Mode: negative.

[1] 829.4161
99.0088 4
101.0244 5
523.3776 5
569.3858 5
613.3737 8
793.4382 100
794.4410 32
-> Best ion formula, uncertain: C42H66ClO14-. Another ion of the same compound would help confirm this. Estimated probability 0.81.

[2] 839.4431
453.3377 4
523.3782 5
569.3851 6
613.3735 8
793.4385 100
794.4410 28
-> Best ion formula, uncertain: C43H67O16-. Another ion of the same compound would help confirm this. Estimated probability 0.82.

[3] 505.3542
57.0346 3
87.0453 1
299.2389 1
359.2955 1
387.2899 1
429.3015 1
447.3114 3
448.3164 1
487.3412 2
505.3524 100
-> Main product ions: 487.3412 C30H47O5-, 447.3114 C27H43O5-, 429.3015 C27H41O4-, 299.2389 C21H31O-, 87.0453 C4H7O2-, 57.0346 C3H5O-. Best ion formula, uncertain: C30H49O6-. Estimated probability 0.88.

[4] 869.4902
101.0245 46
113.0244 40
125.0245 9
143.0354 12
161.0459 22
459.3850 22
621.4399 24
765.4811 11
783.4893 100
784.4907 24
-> Fragments: 783.4893 C42H71O13-, 101.0245 C4H5O3-. Best ion formula, uncertain: C45H73O16-. Estimated probability 0.65.

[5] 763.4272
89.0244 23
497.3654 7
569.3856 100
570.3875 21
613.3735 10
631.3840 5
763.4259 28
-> Likely formula C41H64O13 ([M-H]-, ion C41H63O13-). Estimated probability 0.73.
Ranked candidates for C41H64O13 [M-H]-: Narcissiflorine, CC1(C)CCC2(C(=O)O)CCC3(C)C(=CCC4C5(C)CCC(OC6OC(C(=O)O)C(OC7OC(CO)C(O)C7O)C(O)C6O)C(C)(C)C5CCC43C)C2C1 (0.20); CC1(C)CCC2(C(=O)O)CCC3(C)C(=CCC4C5(C)CCC(OC6OC(C(=O)O)C(O)C(O)C6OC6OCC(O)C(O)C6O)C(C)(C)C5CCC43C)C2C1 (0.09); CC1CCC2(C(=O)O)CCC3(C)C(=CCC4C5(C)CCC(OC6OC(C(=O)O)C(O)C(O)C6OC6OCC(O)C(O)C6O)C(C)(C)C5CCC43C)C2C1C (0.04); Momordin Ic, CC1(C)CCC2(C(=O)O)CCC3(C)C(=CCC4C5(C)CCC(OC6OC(C(=O)O)C(O)C(OC7OCC(O)C(O)C7O)C6O)C(C)(C)C5CCC43C)C2C1 (0.03); something else (0.64)

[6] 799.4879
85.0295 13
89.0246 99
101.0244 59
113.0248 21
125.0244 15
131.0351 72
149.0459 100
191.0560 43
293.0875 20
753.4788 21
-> Main product ions: 191.0560 C7H11O6-, 101.0244 C4H5O3-, 89.0246 C3H5O3-. Best ion formula, uncertain: C42H71O14-. Estimated probability 0.69.

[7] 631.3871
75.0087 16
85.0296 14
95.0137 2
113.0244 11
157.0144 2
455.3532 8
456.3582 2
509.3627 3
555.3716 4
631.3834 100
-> Fragment formulas: 455.3532 C30H47O3-, 113.0244 C5H5O3-, 85.0296 C4H5O2-, 75.0087 C2H3O3-. [M-H]- of C36H56O9; probably Calenduloside E, CC1(C)CCC2(C(=O)O)CCC3(C)C(=CCC4C5(C)CCC(OC6OC(C(=O)O)C(O)C(O)C6O)C(C)(C)C5CCC43C)C2C1 or a near isomer. Estimated probability 0.77.
Ranked candidates for C36H56O9 [M-H]-: Calenduloside E, CC1(C)CCC2(C(=O)O)CCC3(C)C(=CCC4C5(C)CCC(OC6OC(C(=O)O)C(O)C(O)C6O)C(C)(C)C5CCC43C)C2C1 (0.77); something else (0.23)

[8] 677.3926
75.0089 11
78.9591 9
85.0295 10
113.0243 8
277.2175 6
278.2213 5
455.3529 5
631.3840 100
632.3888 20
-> [M+HCOO]- of C36H56O9; probably Calenduloside E, CC1(C)CCC2(C(=O)O)CCC3(C)C(=CCC4C5(C)CCC(OC6OC(C(=O)O)C(O)C(O)C6O)C(C)(C)C5CCC43C)C2C1 or a near isomer. Another ion of the same compound would help confirm this. Estimated probability 0.71.

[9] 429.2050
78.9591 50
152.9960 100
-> Fragment formulas: 152.9960 C3H6O5P-, 78.9591 O3P-. Tentatively the lipid LPA 18:4 (C21H35O7P, [M-H]-). Estimated probability 0.53.

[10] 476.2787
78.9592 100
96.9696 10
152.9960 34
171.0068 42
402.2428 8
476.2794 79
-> Fragment formulas: 152.9960 C3H6O5P-, 78.9592 O3P-. [M-H]- of C23H44NO7P; probably GP-NAE 18:2, CCCCCC=CCC=CCCCCCCCC(=O)NCCOP(=O)(O)OCC(O)CO or a near isomer. Class: Glycerophospholipids. Estimated probability 0.72.
Ranked candidates for C23H44NO7P [M-H]-: GP-NAE 18:2, CCCCCC=CCC=CCCCCCCCC(=O)NCCOP(=O)(O)OCC(O)CO (0.72); something else (0.28)

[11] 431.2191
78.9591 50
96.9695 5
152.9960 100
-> Assigned ions: 152.9960 C3H6O5P-, 96.9695 H2O4P-, 78.9591 O3P-. Tentatively the lipid LPA 18:3 (C21H37O7P, [M-H]-). Estimated probability 0.54.

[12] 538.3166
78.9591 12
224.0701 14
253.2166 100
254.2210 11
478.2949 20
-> Peaks explained: 478.2949 C23H45NO7P-, 253.2166 C16H29O2-, 78.9591 O3P-. Tentatively the lipid LPC 16:1 (C24H48NO7P, [M+HCOO]-). Estimated probability 0.58.

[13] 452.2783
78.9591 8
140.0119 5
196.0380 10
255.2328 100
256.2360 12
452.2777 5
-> Assigned ions: 255.2328 C16H31O2-, 196.0380 C5H11NO5P-, 140.0119 C2H7NO4P-, 78.9591 O3P-. Best ion formula, uncertain: C21H43NO7P-. Estimated probability 0.53.

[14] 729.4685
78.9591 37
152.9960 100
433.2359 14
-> Fragment formulas: 433.2359 C21H38O7P-, 152.9960 C3H6O5P-, 78.9591 O3P-. Best ion formula, uncertain: C39H70O10P-. Estimated probability 0.58.

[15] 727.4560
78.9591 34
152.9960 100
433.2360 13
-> Main product ions: 433.2360 C21H38O7P-, 152.9960 C3H6O5P-, 78.9591 O3P-. Best ion formula, uncertain: C39H68O10P-. Estimated probability 0.63.

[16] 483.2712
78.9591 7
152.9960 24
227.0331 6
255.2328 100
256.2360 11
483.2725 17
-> Assigned ions: 255.2328 C16H31O2-, 152.9960 C3H6O5P-. Likely formula C22H45O9P ([M-H]-, ion C22H44O9P-). Class: Glycerophospholipids. Estimated probability 0.85.

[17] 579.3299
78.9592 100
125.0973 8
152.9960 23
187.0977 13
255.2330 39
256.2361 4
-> Peaks explained: 255.2330 C16H31O2-, 187.0977 C9H15O4-, 152.9960 C3H6O5P-, 125.0973 C8H13O-, 78.9592 O3P-. Likely formula C27H51O8P ([M+HCOO]-, ion C28H52O10P-). Estimated probability 0.75.

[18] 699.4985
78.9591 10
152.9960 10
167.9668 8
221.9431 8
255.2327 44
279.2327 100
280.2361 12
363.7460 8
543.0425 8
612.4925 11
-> Peaks explained: 279.2327 C18H31O2-, 255.2327 C16H31O2-, 152.9960 C3H6O5P-. Likely formula C39H73O8P ([M-H]-, ion C39H72O8P-). Class: Glycerophospholipids. Estimated probability 0.83.
Ranked candidates for C39H73O8P [M-H]-: CCCCCC=CCC=CCCCCCCCC(=O)OCC(COP(=O)(O)OCC)OC(=O)CCCCCCCCCCCCCCC (0.15); CCCCCC=CCC=CCCCCCCCC(=O)OC(COC(=O)CCCCCCCCCCCCCCCC)COP(=O)(O)OC (0.07); 1-palmitoyl-2-linoleoyl-glycero-3-phosphoethanol, CCCCCC=CCC=CCCCCCCCC(=O)OC(COC(=O)CCCCCCCCCCCCCCC)COP(=O)(O)OCC (0.05); something else (0.73)

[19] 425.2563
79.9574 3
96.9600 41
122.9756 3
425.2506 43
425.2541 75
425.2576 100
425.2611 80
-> Peaks explained: 122.9756 C2H3O4S-, 96.9600 HO4S-. [M-H]- of C20H42O7S; a weak lead is 2-[2-(2-tetradecoxyethoxy)ethoxy]ethyl hydrogen sulfate, CCCCCCCCCCCCCCOCCOCCOCCOS(=O)(=O)O or something close to it. Class: Organic sulfuric acids and derivatives. Estimated probability 0.51.
Ranked candidates for C20H42O7S [M-H]-: 2-[2-(2-tetradecoxyethoxy)ethoxy]ethyl hydrogen sulfate, CCCCCCCCCCCCCCOCCOCCOCCOS(=O)(=O)O (0.51); something else (0.49)

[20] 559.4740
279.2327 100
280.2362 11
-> Best ion formula, uncertain: C36H63O4-. Estimated probability 0.74.

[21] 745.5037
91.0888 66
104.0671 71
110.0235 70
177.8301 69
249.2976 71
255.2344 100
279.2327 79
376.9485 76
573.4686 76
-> Fragment formulas: 279.2327 C18H31O2-, 255.2344 C16H31O2-. Likely formula C40H75O10P ([M-H]-, ion C40H74O10P-).

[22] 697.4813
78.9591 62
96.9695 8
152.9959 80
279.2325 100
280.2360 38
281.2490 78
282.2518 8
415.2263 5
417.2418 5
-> Peaks explained: 281.2490 C18H33O2-, 279.2325 C18H31O2-, 152.9959 C3H6O5P-. Likely formula C39H71O8P ([M-H]-, ion C39H70O8P-). Class: Glycerophospholipids. Estimated probability 0.99.

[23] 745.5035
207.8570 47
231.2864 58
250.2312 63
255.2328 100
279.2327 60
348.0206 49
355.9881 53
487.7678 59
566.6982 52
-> Fragments: 279.2327 C18H31O2-, 255.2328 C16H31O2-. [M+CH3COO]- of C38H71O8P; a weak lead is CCCCCC=CCC=CCCCCCCCC(=O)OC(COC(=O)CCCCCCCCCCCCCCC)COP(=O)(O)OC or something close to it.

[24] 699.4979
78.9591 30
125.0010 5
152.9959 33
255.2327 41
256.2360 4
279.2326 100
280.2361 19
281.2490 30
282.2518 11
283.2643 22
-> Likely formula C39H73O8P ([M-H]-, ion C39H72O8P-). Class: Glycerophospholipids. Estimated probability 0.98.
